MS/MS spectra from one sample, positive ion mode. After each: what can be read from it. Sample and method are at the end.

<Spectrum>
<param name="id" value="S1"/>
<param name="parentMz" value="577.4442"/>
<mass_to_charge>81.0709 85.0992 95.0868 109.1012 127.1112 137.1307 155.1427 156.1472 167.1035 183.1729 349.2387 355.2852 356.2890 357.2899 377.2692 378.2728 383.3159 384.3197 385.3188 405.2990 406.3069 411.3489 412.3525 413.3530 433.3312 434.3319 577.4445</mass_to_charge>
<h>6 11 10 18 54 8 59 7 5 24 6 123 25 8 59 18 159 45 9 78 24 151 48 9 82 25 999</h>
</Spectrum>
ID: Ion formula C33H62NaO6+; adduct and structure open. This scan alone may not settle the call. tR 11.7 min.

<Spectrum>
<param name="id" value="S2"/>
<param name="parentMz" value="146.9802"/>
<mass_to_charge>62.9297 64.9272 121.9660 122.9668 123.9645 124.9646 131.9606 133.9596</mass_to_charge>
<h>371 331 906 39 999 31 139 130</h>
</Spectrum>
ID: Likely inorganic or metal-containing ion. Confidence 0.80. tR 13.1 min.

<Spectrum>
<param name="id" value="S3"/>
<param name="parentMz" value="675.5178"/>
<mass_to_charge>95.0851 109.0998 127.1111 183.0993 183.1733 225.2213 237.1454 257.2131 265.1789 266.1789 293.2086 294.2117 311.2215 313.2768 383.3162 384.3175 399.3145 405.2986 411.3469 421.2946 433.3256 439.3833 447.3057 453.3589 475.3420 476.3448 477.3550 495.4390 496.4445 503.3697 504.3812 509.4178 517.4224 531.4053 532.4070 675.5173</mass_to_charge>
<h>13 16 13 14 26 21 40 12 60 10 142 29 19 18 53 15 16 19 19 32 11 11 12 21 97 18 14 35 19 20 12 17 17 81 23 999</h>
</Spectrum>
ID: Tentative composition C39H72NaO7+. tR 12.0 min.
Peak assignments: 675.5173 C39H72NaO7+ precursor; 503.3697 C29H52NaO5+ (C10H20O2 lost); 447.3057 C25H44NaO5+; 421.2946 C25H41O5+; 411.3469 C25H47O4+; 405.2986 C25H41O4+; 383.3162 C23H43O4+; 311.2215 C18H31O4+; 293.2086 C16H30NaO3+; 265.1789 C16H25O3+; 237.1454 C12H22NaO3+; 225.2213 C15H29O+; 183.1733 C12H23O+; 183.0993 C8H16NaO3+; 127.1111 C8H15O+; 95.0851 C7H11+

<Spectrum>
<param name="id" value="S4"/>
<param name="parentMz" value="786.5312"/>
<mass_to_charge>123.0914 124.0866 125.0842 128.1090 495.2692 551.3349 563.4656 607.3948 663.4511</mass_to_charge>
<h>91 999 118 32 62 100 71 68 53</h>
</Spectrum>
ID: Tentative composition C42H77NO10P+. This scan alone may not settle the call. Much of the strong signal is not assigned to this ion. tR 11.8 min.

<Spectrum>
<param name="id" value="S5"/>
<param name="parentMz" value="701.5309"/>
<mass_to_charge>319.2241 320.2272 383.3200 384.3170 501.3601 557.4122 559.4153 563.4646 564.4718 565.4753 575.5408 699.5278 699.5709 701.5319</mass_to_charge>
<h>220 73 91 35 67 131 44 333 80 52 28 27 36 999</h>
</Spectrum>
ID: Tentative composition C41H74NaO7+. tR 11.9 min.
Peak assignments: 575.5408 C38H71O3+ (C3H3NaO4 lost); 319.2241 C18H32NaO3+

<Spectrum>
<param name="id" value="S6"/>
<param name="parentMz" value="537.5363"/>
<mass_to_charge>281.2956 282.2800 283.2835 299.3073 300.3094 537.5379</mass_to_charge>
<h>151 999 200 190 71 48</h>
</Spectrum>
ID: Ion formula C34H69N2O2+; adduct and structure open. This scan alone may not settle the call. tR 12.0 min.

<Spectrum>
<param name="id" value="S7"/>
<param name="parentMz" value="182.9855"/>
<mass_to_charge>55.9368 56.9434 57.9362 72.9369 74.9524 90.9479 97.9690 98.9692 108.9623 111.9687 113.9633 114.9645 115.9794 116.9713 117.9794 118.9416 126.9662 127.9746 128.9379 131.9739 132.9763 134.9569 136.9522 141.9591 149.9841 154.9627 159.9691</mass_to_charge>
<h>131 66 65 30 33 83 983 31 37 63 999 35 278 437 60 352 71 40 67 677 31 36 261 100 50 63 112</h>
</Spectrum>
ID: Likely inorganic or metal-containing ion. Confidence 0.80. tR 13.3 min.

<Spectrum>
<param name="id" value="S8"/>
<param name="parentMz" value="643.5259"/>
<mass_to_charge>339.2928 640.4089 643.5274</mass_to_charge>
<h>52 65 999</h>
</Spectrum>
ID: Tentative composition C39H72NaO5+. This scan alone may not settle the call. tR 12.9 min.

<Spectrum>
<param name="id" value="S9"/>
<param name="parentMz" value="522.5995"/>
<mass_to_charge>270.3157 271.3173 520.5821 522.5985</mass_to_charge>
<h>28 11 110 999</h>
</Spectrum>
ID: Tentative composition C36H76N+. tR 12.6 min.

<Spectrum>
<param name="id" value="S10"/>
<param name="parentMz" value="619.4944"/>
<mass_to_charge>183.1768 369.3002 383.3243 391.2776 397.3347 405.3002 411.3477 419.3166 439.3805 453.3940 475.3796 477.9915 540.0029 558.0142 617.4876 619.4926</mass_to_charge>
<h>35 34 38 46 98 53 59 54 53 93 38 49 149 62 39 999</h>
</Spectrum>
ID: Ion formula C36H68NaO6+; adduct and structure open. This scan alone may not settle the call. tR 12.7 min.

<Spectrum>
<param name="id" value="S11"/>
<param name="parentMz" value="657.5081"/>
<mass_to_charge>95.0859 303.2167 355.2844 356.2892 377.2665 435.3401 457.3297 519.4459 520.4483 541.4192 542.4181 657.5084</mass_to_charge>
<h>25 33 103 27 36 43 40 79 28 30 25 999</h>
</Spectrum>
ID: C39H70NaO6+; most likely C39H70O6 as [M+Na]+. No structure assigned. Likely class: Glycerolipids. Confidence 0.91. tR 12.5 min.
Peak assignments: 657.5084 C39H70NaO6+ precursor; 457.3297 C27H46NaO4+; 355.2844 C21H39O4+; 303.2167 C16H31O5+; 95.0859 C7H11+

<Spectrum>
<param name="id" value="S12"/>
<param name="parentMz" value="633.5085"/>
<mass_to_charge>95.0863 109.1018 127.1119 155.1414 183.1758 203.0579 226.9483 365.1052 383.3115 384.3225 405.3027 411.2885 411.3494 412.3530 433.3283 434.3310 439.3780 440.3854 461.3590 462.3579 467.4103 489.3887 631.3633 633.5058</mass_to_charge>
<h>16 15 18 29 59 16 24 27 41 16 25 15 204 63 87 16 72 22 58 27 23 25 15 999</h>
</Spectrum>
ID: Ion formula C37H70NaO6+; adduct and structure open. tR 13.1 min.

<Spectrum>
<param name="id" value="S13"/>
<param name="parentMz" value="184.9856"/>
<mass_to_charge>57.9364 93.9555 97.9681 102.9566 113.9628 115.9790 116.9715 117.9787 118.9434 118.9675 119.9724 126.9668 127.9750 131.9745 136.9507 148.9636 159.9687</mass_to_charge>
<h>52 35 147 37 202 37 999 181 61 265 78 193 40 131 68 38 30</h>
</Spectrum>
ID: Likely inorganic or metal-containing ion. Confidence 0.80. tR 13.2 min.

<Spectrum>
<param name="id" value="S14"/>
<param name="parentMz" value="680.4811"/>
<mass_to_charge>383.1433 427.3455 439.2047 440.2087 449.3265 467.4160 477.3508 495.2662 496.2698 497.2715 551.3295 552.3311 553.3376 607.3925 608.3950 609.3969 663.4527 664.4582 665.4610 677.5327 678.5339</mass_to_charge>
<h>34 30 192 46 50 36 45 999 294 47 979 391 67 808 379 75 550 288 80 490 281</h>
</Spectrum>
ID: Likely Tris(2,4-di-tert-butylphenyl)phosphate, CC(C)(C)c1ccc(OP(=O)(Oc2ccc(C(C)(C)C)cc2C(C)(C)C)Oc2ccc(C(C)(C)C)cc2C(C)(C)C)c(C(C)(C)C)c1 (C42H63O4P, [M+NH4]+). Likely class: Organic phosphoric acids and derivatives. Confidence 0.79. tR 11.8 min.
Structure candidates for C42H63O4P [M+NH4]+, most likely first: Tris(2,4-di-tert-butylphenyl)phosphate, CC(C)(C)c1ccc(OP(=O)(Oc2ccc(C(C)(C)C)cc2C(C)(C)C)Oc2ccc(C(C)(C)C)cc2C(C)(C)C)c(C(C)(C)C)c1, p=0.79; none of these, p=0.21
Peak assignments: 664.4582 C42H65O4P+•; 663.4527 C42H64O4P+ (NH3 lost); 607.3925 C38H56O4P+ (C4H11N lost); 551.3295 C34H48O4P+ (C8H19N lost); 495.2662 C30H40O4P+ (C12H27N lost)

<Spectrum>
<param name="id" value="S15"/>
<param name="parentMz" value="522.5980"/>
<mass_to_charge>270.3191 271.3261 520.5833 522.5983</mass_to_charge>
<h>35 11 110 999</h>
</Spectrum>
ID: Ion formula C36H76N+; adduct and structure open. tR 12.1 min.

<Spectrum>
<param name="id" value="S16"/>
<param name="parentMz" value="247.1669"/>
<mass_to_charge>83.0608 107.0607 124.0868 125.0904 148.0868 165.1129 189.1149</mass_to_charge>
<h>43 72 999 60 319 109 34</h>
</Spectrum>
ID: Tentative composition C12H19N6+. Confidence 0.74. tR 13.1 min.
Peak assignments: 165.1129 C8H13N4+ (C4H6N2 lost); 148.0868 C8H10N3+ (C4H9N3 lost); 124.0868 C6H10N3+ (C6H9N3 lost); 107.0607 C6H7N2+ (C6H12N4 lost); 83.0608 C4H7N2+ (C8H12N4 lost)

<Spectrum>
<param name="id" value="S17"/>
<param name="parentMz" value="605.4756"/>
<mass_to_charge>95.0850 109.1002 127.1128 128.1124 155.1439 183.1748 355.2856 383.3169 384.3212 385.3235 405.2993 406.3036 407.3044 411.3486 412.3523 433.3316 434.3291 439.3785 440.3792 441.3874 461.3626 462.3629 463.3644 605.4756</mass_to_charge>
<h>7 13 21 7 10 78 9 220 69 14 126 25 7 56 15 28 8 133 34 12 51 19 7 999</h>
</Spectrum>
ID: Ion formula C35H66NaO6+; adduct and structure open. This scan alone may not settle the call. tR 12.3 min.

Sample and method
Source given for the study: food metagenome
Mass spectrometer: maXis
This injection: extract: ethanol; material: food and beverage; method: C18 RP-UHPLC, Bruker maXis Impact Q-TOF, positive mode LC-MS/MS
Study: Global Foodomics dataset 3500
Keywords: food
MassIVE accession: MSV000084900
